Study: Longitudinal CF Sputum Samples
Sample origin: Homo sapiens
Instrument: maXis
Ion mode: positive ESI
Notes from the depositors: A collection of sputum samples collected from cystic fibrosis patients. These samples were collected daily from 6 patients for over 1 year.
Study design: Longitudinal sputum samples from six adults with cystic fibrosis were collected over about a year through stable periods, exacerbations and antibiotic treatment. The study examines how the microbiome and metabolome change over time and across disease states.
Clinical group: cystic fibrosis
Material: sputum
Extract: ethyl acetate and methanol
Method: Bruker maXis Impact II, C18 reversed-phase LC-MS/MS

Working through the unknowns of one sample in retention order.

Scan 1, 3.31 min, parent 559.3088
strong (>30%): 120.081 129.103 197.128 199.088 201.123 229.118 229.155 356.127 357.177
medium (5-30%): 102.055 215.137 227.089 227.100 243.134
Best ion formula, uncertain: C24H43N6O9+. A better scan would help confirm this. Estimated probability 0.71.
Peak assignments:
  102.055 C4H8NO2+
  120.081 C8H10N+
  129.103 C6H13N2O+
  197.128 C10H17N2O2+
  201.123 C9H17N2O3+
  227.089 C9H13N3O4+•
  229.118 C10H17N2O4+
  357.177 C15H25N4O6+

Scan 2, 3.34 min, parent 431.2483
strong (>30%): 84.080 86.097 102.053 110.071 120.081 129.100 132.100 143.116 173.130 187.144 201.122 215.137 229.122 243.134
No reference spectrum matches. Formula: undetermined. Small ions: 120.081 C8H10N+, 110.071 C5H8N3+, 86.097 C5H12N+, 84.080 C5H10N+. Possible markers: 120.081 (phenylalanine immonium), 110.071 (histidine immonium), 86.097 (leucine or isoleucine immonium).

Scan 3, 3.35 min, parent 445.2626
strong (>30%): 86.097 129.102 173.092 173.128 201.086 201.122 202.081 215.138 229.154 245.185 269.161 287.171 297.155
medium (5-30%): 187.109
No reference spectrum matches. Formula: undetermined. Small ions: 173.128 C8H17N2O2+, 173.092 C7H13N2O3+, 129.102 C6H13N2O+.

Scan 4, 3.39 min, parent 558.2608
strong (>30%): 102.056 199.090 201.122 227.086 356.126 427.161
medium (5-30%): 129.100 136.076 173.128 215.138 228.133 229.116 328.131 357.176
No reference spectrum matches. Formula: undetermined. Small ions: 173.128 C8H17N2O2+, 136.076 C8H10NO+. Possible markers: 136.076 (tyrosine immonium).

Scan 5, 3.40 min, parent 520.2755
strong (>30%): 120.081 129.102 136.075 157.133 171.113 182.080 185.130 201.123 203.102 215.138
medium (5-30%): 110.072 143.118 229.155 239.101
Best ion formula, uncertain: C25H38N5O7+. A better scan would help confirm this. Estimated probability 0.69.
Peak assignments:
  120.081 C8H10N+
  129.102 C6H13N2O+
  136.075 C8H10NO+
  143.118 C7H15N2O+
  157.133 C8H17N2O+
  171.113 C8H15N2O2+
  182.080 C9H12NO3+
  201.123 C9H17N2O3+
  203.102 C8H15N2O4+
  215.138 C10H19N2O3+
  239.101 C11H15N2O4+

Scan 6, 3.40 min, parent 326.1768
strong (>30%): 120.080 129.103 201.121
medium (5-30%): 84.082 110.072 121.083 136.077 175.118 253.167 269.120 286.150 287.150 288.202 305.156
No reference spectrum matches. Formula: undetermined. Small ions: 120.080 C8H10N+. Possible markers: 120.080 (phenylalanine immonium).

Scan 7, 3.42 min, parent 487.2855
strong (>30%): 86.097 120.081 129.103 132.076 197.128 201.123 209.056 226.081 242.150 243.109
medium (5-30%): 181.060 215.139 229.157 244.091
Best ion formula, uncertain: C21H39N6O7+. Estimated probability 0.69.
Peak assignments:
  86.097 C5H12N+
  120.081 C8H10N+
  129.103 C6H13N2O+
  132.076 C4H10N3O2+
  181.060 C8H9N2O3+
  197.128 C10H17N2O2+
  201.123 C9H17N2O3+
  215.139 C10H19N2O3+
  226.081 C7H10N6O3+•
  229.157 C16H21O+
  243.109 C9H15N4O4+
  244.091 C9H14N3O5+

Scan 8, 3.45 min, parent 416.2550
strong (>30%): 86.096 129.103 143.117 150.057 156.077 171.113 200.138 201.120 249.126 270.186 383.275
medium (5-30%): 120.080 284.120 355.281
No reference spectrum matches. Formula: undetermined. Small ions: 143.117 C7H15N2O+, 129.103 C6H13N2O+, 120.080 C8H10N+, 86.096 C5H12N+. Possible markers: 120.080 (phenylalanine immonium), 86.096 (leucine or isoleucine immonium).

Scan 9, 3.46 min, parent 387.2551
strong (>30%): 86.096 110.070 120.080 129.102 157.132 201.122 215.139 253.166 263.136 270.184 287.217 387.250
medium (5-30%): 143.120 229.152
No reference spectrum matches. Formula: undetermined. Small ions: 129.102 C6H13N2O+, 120.080 C8H10N+, 110.070 C5H8N3+, 86.096 C5H12N+. Possible markers: 120.080 (phenylalanine immonium), 110.070 (histidine immonium), 86.096 (leucine or isoleucine immonium).

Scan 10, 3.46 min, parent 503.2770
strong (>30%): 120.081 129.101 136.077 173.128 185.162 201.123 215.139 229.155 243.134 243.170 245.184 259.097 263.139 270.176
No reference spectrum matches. Formula: undetermined. Small ions: 120.081 C8H10N+. Possible markers: 120.081 (phenylalanine immonium).

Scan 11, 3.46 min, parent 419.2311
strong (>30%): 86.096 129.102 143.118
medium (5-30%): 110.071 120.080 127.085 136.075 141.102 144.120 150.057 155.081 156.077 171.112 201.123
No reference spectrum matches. Formula: undetermined. Small ions: 156.077 C6H10N3O2+, 155.081 C7H11N2O2+, 143.118 C7H15N2O+, 129.102 C6H13N2O+, 120.080 C8H10N+, 110.071 C5H8N3+, 86.096 C5H12N+. Possible markers: 120.080 (phenylalanine immonium), 110.071 (histidine immonium), 86.096 (leucine or isoleucine immonium).

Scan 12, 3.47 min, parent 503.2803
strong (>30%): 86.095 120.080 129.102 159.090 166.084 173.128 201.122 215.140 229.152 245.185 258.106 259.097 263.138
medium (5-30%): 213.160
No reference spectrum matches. Formula: undetermined. Small ions: 173.128 C8H17N2O2+, 129.102 C6H13N2O+, 120.080 C8H10N+. Possible markers: 120.080 (phenylalanine immonium).

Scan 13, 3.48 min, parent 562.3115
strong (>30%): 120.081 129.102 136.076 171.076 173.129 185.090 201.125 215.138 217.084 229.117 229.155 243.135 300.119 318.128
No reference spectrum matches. Formula: undetermined. Small ions: 171.076 C7H11N2O3+, 129.102 C6H13N2O+.

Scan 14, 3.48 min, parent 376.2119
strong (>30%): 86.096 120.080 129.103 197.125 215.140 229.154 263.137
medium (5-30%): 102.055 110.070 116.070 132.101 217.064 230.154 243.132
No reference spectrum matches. Formula: undetermined. Precursor loses C6H10O4 to 230.154. Small ions: 120.080 C8H10N+, 116.070 C5H10NO2+, 110.070 C5H8N3+, 102.055 C4H8NO2+, 86.096 C5H12N+. Possible markers: 120.080 (phenylalanine immonium), 110.070 (histidine immonium), 86.096 (leucine or isoleucine immonium).

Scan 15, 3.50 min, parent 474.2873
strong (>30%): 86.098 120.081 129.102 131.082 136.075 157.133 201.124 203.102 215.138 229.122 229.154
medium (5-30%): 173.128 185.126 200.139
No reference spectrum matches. Formula: undetermined. Small ions: 157.133 C8H17N2O+, 129.102 C6H13N2O+, 120.081 C8H10N+. Possible markers: 120.081 (phenylalanine immonium).
